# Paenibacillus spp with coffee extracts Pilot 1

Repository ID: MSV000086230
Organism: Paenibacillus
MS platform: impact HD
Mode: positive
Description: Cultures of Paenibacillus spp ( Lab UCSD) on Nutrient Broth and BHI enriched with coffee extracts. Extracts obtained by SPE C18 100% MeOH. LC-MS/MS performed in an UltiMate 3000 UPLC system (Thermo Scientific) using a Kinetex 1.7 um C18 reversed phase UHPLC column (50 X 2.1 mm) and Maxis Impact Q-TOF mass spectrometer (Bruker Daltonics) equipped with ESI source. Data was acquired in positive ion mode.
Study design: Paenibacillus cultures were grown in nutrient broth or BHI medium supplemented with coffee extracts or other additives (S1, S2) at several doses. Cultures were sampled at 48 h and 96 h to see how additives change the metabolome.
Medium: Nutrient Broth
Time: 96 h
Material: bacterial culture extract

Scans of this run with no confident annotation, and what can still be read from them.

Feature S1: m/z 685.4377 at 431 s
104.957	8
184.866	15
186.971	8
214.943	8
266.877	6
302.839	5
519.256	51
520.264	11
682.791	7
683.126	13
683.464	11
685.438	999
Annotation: Best ion formula, uncertain: C42H63NaO4P+. This ion alone may not settle the call.

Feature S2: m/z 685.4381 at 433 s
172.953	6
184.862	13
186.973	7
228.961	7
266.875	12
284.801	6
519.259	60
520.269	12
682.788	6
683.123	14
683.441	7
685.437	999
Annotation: Best ion formula, uncertain: C42H63NaO4P+. This ion alone may not settle the call.

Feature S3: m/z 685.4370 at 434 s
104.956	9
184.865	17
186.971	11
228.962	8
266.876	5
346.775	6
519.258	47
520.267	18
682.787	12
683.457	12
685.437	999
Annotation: Best ion formula, uncertain: C42H63NaO4P+. This ion alone may not settle the call.

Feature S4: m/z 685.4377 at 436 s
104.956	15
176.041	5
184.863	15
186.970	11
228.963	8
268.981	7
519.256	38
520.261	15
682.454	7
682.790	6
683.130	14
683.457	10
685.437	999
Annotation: Best ion formula, uncertain: C42H63NaO4P+. This ion alone may not settle the call.

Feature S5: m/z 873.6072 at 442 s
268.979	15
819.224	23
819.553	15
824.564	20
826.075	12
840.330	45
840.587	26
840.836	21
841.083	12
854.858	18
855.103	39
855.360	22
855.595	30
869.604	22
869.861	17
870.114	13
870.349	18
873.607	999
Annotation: Neutral losses: H2O to 855.595.

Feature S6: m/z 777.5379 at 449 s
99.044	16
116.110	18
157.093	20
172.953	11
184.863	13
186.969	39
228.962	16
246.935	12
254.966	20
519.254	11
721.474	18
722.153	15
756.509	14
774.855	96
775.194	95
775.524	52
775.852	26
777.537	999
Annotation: Neutral losses: C4H8 to 721.474. By mass alone: 99.044 C5H7O2+.

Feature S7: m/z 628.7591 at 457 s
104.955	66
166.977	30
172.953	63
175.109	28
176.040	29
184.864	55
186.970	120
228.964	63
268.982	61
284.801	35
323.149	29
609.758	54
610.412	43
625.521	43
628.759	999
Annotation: Likely inorganic or metal-containing ion.

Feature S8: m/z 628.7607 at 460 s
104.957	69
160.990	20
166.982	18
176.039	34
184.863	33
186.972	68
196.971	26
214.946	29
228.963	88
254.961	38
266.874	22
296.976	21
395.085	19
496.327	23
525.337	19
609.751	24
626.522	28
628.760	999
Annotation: Likely inorganic or metal-containing ion.

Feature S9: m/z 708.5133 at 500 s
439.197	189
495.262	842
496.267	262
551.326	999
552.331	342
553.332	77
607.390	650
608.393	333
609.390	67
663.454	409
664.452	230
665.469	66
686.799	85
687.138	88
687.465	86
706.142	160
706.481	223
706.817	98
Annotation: Neutral losses: C2H7N to 663.454. Tentative formulas, best first: C37H76NO7P2+ 0.08.

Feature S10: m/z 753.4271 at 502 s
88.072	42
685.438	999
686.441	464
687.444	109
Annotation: Tentative formulas, best first: C40H67O9P2+ 0.12.

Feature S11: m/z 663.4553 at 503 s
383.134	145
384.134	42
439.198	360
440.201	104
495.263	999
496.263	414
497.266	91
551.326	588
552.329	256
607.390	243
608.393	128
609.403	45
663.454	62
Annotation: Best ion formula, uncertain: C42H64O4P+. This spectrum alone may not be enough to confirm it.

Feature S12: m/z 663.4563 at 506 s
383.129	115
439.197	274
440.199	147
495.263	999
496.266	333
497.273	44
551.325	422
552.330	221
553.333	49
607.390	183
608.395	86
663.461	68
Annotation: Best ion formula, uncertain: C42H64O4P+. This spectrum alone may not be enough to confirm it.

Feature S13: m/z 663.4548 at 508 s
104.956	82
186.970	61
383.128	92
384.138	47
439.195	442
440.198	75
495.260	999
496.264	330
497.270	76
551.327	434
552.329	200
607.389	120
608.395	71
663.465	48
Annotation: Best ion formula, uncertain: C42H64O4P+. This spectrum alone may not be enough to confirm it. Much of the strong signal is not assigned to this ion.

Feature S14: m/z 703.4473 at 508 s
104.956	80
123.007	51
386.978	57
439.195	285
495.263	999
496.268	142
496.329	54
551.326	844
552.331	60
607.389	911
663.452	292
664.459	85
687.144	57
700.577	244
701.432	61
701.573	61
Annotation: Best ion formula, uncertain: C42H65NaO5P+.
Fragment ions: 495.263 C28H41NaO4P+

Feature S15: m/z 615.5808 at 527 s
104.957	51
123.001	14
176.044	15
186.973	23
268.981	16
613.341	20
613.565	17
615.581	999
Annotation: Likely inorganic or metal-containing ion.

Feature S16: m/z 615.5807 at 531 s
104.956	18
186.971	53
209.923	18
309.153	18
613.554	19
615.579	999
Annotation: Likely inorganic or metal-containing ion.

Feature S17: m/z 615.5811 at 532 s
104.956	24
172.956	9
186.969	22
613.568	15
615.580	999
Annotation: Likely inorganic or metal-containing ion.

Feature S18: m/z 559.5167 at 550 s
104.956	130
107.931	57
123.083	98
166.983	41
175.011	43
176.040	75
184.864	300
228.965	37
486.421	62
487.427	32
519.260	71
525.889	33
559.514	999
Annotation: Likely inorganic or metal-containing ion. This scan alone may not settle the call.

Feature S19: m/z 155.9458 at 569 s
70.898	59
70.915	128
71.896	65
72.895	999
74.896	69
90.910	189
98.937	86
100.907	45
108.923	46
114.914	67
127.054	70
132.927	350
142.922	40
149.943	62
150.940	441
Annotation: Likely inorganic or metal-containing ion.

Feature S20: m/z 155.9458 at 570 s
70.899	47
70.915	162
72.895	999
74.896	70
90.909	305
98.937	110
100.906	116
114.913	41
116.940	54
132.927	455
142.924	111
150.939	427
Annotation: Likely inorganic or metal-containing ion.

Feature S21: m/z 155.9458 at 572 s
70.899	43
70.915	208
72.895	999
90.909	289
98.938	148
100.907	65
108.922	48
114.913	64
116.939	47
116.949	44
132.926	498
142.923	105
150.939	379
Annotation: Likely inorganic or metal-containing ion.

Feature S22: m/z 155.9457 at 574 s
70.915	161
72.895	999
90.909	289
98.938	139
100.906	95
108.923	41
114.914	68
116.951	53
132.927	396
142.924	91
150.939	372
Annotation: Likely inorganic or metal-containing ion.

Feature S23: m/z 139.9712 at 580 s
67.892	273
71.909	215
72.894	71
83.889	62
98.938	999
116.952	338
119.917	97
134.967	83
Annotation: Likely inorganic or metal-containing ion.

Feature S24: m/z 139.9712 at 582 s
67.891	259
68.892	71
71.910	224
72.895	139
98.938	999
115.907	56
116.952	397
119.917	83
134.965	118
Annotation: Likely inorganic or metal-containing ion.

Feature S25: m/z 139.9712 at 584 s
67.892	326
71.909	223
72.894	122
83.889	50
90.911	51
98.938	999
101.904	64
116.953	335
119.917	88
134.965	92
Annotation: Likely inorganic or metal-containing ion.
